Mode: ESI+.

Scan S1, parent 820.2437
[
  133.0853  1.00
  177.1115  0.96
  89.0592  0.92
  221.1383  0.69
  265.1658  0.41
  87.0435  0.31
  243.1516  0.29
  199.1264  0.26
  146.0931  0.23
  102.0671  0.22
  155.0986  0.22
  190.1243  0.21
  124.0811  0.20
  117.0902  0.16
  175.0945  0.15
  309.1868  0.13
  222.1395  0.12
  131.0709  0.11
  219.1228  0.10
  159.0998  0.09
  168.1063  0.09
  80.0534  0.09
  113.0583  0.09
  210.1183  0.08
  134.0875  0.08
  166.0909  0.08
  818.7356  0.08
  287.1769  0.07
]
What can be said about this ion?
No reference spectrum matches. No confident formula. Small ions: 133.0853 C6H13O3+, 117.0902 C6H13O2+, 89.0592 C4H9O2+, 87.0435 C4H7O2+. Elutes at 4.3 min.

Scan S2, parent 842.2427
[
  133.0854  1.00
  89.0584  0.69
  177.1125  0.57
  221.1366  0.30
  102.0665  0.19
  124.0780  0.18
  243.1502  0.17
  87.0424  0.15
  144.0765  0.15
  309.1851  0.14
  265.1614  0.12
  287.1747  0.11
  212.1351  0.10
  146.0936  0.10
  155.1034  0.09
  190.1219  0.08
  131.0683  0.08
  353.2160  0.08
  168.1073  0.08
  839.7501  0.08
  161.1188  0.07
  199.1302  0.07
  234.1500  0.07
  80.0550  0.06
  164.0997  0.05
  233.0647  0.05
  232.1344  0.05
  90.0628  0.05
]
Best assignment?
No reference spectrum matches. No confident formula. Small ions: 144.0765 C5H10N3O2+, 133.0854 C6H13O3+. Elutes at 4.3 min.

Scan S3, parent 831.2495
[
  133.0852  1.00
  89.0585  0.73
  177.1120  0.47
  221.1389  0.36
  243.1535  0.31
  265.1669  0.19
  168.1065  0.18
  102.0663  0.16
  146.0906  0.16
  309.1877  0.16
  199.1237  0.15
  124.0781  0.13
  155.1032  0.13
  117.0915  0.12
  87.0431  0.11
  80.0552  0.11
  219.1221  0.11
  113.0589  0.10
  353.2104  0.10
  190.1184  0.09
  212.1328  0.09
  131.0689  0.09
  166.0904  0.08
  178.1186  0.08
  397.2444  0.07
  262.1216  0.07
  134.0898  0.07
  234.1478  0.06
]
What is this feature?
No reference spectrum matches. No confident formula. Small ions: 133.0852 C6H13O3+, 102.0663 C3H8N3O+. Elutes at 4.3 min.

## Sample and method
Species: Homo sapiens
MS platform: impact
Time: day 6
Method: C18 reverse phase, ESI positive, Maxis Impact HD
Material: feces
Extract: ethanol-water (9:1)
Clinical group: healthy
Title: Malawi Legume Study
Keywords: Stool, metabolomics
MassIVE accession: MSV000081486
